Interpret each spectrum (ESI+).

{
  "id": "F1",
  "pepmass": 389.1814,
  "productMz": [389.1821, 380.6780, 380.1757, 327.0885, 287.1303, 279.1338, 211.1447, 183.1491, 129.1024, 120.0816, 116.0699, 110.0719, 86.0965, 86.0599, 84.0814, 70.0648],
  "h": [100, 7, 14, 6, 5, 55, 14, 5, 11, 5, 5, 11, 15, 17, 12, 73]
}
Fragments with one fitting formula: 116.0699 C5H10NO2+, 86.0965 C5H12N+, 86.0599 C4H8NO+, 84.0814 C5H10N+, 70.0648 C4H8N+. Commonly read as 86.0965 (leucine or isoleucine immonium), 84.0814 (lysine or pipecolate immonium), 70.0648 (proline immonium), though other structures fit. Ranked ion formulas (unconfirmed): C19H25N4O5+, score 0.28. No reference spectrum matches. tR 2.8 min.

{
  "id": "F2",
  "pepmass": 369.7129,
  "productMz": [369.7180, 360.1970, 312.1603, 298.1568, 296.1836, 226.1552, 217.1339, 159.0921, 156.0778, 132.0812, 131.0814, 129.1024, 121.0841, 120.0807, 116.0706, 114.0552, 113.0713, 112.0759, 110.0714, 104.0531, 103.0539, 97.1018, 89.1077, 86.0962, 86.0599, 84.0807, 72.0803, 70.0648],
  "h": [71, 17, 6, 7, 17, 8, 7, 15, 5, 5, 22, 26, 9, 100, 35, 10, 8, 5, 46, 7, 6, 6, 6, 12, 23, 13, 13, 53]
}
Fragments with one fitting formula: 132.0812 C9H10N+, 116.0706 C5H10NO2+, 114.0552 C5H8NO2+, 113.0713 C5H9N2O+, 103.0539 C8H7+, 97.1018 C7H13+, 89.1077 C4H13N2+, 86.0962 C5H12N+, 86.0599 C4H8NO+, 84.0807 C5H10N+, 72.0803 C4H10N+, 70.0648 C4H8N+. Commonly read as 70.0648 (proline immonium), though other structures fit. Formula: undetermined. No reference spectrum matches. tR 3.3 min.

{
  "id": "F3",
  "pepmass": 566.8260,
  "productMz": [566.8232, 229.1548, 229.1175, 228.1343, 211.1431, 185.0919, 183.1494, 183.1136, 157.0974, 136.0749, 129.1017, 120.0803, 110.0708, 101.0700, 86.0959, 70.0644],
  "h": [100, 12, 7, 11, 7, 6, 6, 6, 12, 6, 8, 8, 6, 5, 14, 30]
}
Fragments with one fitting formula: 101.0700 C4H9N2O+, 86.0959 C5H12N+, 70.0644 C4H8N+. Commonly read as 86.0959 (leucine or isoleucine immonium), 70.0644 (proline immonium), though other structures fit. Formula: undetermined. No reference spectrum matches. tR 3.5 min.

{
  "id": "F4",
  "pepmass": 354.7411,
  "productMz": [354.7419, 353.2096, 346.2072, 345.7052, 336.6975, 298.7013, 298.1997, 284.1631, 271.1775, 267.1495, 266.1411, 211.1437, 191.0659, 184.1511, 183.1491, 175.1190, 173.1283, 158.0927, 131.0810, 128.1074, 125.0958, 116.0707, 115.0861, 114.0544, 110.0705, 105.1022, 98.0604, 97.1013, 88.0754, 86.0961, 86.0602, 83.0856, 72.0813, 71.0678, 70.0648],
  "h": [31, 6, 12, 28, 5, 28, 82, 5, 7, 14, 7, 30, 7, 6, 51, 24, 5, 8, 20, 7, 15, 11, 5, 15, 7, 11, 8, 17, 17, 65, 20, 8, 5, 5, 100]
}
Fragments with one fitting formula: 131.0810 C5H11N2O2+, 128.1074 C7H14NO+, 116.0707 C5H10NO2+, 115.0861 C5H11N2O+, 114.0544 C5H8NO2+, 105.1022 C4H13N2O+, 97.1013 C7H13+, 88.0754 C4H10NO+, 86.0961 C5H12N+, 86.0602 C4H8NO+, 83.0856 C6H11+, 70.0648 C4H8N+. Commonly read as 86.0961 (leucine or isoleucine immonium), 70.0648 (proline immonium), though other structures fit. Formula: undetermined. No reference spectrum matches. tR 4.1 min.

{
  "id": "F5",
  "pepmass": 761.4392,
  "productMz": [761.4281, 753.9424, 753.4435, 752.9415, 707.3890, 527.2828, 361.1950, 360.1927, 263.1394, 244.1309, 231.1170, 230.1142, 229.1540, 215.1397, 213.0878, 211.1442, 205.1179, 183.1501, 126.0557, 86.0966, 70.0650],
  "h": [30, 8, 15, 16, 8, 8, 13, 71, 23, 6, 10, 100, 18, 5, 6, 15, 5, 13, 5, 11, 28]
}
Fragments with one fitting formula: 126.0557 C6H8NO2+, 86.0966 C5H12N+, 70.0650 C4H8N+. Commonly read as 70.0650 (proline immonium), though other structures fit. Formula: undetermined. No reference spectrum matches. tR 6.7 min.

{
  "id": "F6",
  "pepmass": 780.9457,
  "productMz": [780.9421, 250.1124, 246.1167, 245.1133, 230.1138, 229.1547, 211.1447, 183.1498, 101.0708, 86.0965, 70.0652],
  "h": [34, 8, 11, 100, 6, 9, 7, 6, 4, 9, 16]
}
Fragments with one fitting formula: 86.0965 C5H12N+, 70.0652 C4H8N+. Commonly read as 70.0652 (proline immonium), though other structures fit. Formula: undetermined. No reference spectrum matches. tR 6.7 min.

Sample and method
Sample origin: Burkholderia
MS platform: impact
Preparation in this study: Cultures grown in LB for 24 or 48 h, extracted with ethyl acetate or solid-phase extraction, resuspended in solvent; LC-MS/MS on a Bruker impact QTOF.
This injection: time: 48 h; strain: Burkholderia multivorans ATCC 17616; extract: solid-phase extraction; medium: LB
Project: Burkholderia trimethoprim LB
